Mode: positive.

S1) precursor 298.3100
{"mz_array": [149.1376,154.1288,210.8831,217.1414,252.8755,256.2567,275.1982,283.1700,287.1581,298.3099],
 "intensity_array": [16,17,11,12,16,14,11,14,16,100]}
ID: Tentative composition C19H40NO+. Much of the strong signal is not assigned to this ion. tR 8.6 min.

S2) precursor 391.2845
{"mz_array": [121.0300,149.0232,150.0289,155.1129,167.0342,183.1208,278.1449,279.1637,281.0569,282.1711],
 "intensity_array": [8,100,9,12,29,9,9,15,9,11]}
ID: C24H39O4+; most likely C24H38O4 as [M+H]+. No structure assigned. Estimated probability 0.90. tR 8.7 min.
Peaks: m/z 167.0342 C8H7O4+; m/z 149.0232 C8H5O3+

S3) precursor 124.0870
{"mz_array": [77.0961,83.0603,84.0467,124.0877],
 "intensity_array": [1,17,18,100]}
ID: Tentative composition C6H10N3+. tR 8.8 min.

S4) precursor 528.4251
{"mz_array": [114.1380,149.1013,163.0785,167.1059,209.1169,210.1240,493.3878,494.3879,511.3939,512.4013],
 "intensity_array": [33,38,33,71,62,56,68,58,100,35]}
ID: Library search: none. No confident formula. Neutral losses: H2O + NH3 to 493.3878. tR 8.9 min.

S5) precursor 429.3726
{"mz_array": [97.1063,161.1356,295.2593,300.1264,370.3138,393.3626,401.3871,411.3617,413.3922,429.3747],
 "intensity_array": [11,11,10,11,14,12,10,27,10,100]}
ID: The ion is C29H49O2+. tR 8.9 min.

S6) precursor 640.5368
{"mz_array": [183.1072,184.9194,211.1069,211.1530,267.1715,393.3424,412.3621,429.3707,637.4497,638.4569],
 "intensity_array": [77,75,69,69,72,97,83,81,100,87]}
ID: Tentative composition C34H74NO9+. A better scan would help confirm this. Much of the strong signal is not assigned to this ion. tR 8.9 min.

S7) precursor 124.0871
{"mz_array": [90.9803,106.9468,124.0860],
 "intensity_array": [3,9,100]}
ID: Tentative composition C6H10N3+. A better scan would help confirm this. tR 8.9 min.

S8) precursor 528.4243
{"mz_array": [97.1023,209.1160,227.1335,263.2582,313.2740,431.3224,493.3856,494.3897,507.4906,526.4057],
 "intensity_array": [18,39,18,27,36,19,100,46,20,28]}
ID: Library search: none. No confident formula. Neutral losses: H2O + NH3 to 493.3856. Small ions: 97.1023 C7H13+. tR 8.9 min.

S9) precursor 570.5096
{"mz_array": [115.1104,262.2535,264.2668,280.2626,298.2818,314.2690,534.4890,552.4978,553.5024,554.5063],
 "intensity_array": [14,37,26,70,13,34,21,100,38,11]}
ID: C34H68NO5+; most likely C34H67NO5 as [M+H]+. No structure assigned. Estimated probability 0.99. tR 9.0 min.
Peaks: m/z 552.4978 C34H66NO4+; m/z 534.4890 C34H64NO3+; m/z 314.2690 C18H36NO3+; m/z 280.2626 C18H34NO+; m/z 264.2668 C18H34N+; m/z 262.2535 C18H32N+; m/z 115.1104 C7H15O+

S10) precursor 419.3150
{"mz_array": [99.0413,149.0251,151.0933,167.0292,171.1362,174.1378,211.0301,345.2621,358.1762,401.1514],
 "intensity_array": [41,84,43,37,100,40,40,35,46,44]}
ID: Tentative composition C26H43O4+. Much of the strong signal is not assigned to this ion. tR 9.0 min.

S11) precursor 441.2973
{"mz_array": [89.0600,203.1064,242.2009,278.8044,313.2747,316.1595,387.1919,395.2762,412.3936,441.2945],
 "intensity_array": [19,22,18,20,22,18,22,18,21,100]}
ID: Tentative composition C26H42NaO4+. tR 9.0 min.

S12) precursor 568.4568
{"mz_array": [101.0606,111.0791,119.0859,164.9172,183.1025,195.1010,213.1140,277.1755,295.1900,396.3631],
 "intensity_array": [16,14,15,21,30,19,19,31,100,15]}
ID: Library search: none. No confident formula. Small ions: 119.0859 C9H11+, 101.0606 C5H9O2+. tR 9.1 min.

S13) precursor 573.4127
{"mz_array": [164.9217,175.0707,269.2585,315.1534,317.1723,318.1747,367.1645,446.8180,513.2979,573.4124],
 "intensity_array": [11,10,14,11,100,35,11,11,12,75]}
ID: Tentative composition C33H58NaO6+. A better scan would help confirm this. tR 9.1 min.

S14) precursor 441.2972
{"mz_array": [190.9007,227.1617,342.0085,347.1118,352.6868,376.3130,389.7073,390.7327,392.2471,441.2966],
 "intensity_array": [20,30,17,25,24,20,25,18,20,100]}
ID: Tentative composition C26H42NaO4+. Another ion of the same compound would help confirm this. Much of the strong signal is not assigned to this ion. tR 9.1 min.

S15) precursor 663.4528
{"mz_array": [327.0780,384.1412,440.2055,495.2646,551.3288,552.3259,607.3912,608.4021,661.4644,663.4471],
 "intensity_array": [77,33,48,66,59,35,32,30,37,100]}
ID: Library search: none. No confident formula. Neutral losses: C4H8 to 607.3912. tR 9.1 min.

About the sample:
Organism listed for the study: Homo sapiens
MS platform: maXis
Preparation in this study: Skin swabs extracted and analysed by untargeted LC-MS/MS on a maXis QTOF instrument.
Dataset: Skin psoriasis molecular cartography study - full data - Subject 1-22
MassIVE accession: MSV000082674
